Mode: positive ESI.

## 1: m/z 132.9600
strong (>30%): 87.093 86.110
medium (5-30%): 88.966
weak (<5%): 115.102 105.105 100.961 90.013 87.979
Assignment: Likely inorganic or metal-containing ion. A better scan would help confirm this. (p = 0.78). RT = 3.8 min

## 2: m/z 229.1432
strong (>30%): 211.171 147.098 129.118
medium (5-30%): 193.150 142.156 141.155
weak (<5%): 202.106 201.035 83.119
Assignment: The ion is C12H21O4+. A better scan would help confirm this. Much of the strong signal is not assigned to this ion. RT = 3.8 min

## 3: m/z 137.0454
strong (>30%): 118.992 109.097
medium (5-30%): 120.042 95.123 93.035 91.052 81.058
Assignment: Best ion formula, uncertain: C5H5N4O+. A better scan would help confirm this. Much of the strong signal is not assigned to this ion. RT = 3.8 min

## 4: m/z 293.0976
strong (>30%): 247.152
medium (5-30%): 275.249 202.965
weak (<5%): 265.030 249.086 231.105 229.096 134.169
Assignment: Best ion formula, uncertain: C10H17N2O8+. This ion alone may not settle the call. Much of the strong signal is not assigned to this ion. RT = 3.8 min

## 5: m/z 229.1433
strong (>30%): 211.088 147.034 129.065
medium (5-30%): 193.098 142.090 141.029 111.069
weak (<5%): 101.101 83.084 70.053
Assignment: Best ion formula, uncertain: C12H21O4+. A better scan would help confirm this. Much of the strong signal is not assigned to this ion. RT = 3.8 min

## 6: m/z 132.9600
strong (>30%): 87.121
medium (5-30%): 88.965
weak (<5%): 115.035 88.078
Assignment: Likely inorganic or metal-containing ion. A better scan would help confirm this. (p = 0.78). RT = 3.8 min

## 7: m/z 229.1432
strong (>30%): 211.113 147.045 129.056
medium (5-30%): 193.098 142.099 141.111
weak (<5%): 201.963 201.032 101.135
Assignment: Best ion formula, uncertain: C12H21O4+. A better scan would help confirm this. Much of the strong signal is not assigned to this ion. RT = 3.8 min

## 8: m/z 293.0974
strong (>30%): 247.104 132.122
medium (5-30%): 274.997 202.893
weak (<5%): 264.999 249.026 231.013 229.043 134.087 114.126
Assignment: Likely metal adduct ion. A better scan would help confirm this. (p = 0.81). RT = 3.8 min

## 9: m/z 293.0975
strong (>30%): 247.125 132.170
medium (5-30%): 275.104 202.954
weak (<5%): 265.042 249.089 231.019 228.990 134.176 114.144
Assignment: Likely metal adduct ion. A better scan would help confirm this. (p = 0.80). RT = 3.7 min

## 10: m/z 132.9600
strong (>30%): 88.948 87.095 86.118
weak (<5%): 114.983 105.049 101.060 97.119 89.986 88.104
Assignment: Likely inorganic or metal-containing ion. A better scan would help confirm this. (p = 0.78). RT = 3.7 min

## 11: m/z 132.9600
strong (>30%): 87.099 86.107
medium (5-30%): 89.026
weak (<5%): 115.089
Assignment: Likely inorganic or metal-containing ion. A better scan would help confirm this. (p = 0.78). RT = 3.8 min

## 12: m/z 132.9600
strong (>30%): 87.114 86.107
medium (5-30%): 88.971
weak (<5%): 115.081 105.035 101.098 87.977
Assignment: Likely inorganic or metal-containing ion. A better scan would help confirm this. (p = 0.78). RT = 3.8 min

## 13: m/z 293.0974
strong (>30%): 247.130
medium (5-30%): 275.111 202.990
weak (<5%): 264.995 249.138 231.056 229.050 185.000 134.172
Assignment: Best ion formula, uncertain: C10H17N2O8+. This ion alone may not settle the call. Much of the strong signal is not assigned to this ion. RT = 3.7 min

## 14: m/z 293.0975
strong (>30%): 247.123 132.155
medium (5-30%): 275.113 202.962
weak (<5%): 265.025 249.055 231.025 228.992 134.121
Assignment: Best ion formula, uncertain: C10H17N2O8+. This ion alone may not settle the call. Much of the strong signal is not assigned to this ion. RT = 3.8 min

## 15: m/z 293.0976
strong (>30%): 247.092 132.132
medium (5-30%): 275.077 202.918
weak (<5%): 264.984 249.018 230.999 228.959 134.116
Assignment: Best ion formula, uncertain: C10H17N2O8+. This ion alone may not settle the call. Much of the strong signal is not assigned to this ion. RT = 3.8 min

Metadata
Source: Homo sapiens
Instrument: LTQ Orbitrap Velos (Thermo Scientific)
Study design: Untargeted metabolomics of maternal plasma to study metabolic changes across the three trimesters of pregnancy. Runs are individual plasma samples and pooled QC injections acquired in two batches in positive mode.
Material: maternal plasma
Study: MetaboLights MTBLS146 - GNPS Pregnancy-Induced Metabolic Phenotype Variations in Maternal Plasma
Keywords: Homo sapiens
MassIVE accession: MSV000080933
